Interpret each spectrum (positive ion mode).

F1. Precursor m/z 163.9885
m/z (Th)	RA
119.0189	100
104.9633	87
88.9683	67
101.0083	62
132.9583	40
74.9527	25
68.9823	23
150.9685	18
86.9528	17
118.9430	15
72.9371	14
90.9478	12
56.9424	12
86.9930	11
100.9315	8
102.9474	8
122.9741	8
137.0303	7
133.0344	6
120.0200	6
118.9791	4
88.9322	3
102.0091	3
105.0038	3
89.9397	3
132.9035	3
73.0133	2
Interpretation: Reads as inorganic or metal-containing ion. Observed at 13.0 min.

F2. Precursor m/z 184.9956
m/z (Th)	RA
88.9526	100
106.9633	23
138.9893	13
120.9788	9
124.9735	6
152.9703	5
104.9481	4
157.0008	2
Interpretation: Reads as inorganic or metal-containing ion. Observed at 13.0 min.

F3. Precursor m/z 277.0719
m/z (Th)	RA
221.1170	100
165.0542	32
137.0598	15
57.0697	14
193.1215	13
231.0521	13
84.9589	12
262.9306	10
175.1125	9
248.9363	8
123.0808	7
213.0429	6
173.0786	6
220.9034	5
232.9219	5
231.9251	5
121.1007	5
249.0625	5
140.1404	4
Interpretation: Formula: undetermined. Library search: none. Observed at 13.0 min.

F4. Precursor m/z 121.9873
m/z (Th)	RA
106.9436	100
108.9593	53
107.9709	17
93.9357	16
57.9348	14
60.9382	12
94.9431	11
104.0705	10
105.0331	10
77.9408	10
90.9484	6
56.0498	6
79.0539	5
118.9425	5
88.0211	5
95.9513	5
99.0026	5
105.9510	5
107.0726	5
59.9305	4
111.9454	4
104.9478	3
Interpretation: Reads as inorganic or metal-containing ion. Observed at 13.0 min.

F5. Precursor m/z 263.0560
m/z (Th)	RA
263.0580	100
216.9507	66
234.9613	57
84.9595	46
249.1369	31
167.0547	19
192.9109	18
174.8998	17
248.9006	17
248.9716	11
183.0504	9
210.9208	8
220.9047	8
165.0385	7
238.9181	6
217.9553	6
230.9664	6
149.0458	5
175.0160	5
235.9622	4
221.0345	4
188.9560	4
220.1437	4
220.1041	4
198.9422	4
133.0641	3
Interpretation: Reads as inorganic or metal-containing ion. Observed at 13.0 min.

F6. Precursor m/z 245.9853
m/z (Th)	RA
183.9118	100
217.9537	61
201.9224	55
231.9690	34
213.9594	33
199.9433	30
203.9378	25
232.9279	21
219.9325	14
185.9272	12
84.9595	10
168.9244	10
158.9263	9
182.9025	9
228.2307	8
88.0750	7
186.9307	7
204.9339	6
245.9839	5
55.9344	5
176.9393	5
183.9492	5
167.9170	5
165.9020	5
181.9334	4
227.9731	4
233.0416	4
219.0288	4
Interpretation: Reads as inorganic or metal-containing ion. Observed at 13.0 min.

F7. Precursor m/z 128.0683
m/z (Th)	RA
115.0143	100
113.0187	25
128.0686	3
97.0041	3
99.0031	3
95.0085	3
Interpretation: Ion formula C4H11NNaO2+; adduct and structure open. This ion alone may not settle the call. Much of the strong signal is not assigned to this ion. Observed at 13.0 min.

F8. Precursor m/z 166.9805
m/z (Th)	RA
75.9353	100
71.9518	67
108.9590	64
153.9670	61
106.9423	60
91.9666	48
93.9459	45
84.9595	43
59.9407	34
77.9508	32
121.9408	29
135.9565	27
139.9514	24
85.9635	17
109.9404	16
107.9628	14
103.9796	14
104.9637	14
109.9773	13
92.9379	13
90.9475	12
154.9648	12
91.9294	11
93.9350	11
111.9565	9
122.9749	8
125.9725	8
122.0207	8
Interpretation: Reads as inorganic or metal-containing ion. Observed at 13.0 min.

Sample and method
Organism: Mus musculus
MS platform: Q Exactive HF
Study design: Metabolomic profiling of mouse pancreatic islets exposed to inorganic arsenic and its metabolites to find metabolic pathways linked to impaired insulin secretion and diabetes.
Material: pancreatic islets
Data set: Metabolomics Workbench ST001314 - GNPS Metabolomic Profiles of Pancreatic b-Cells and Islets Exposed to Arsenic, Islets (part-II)
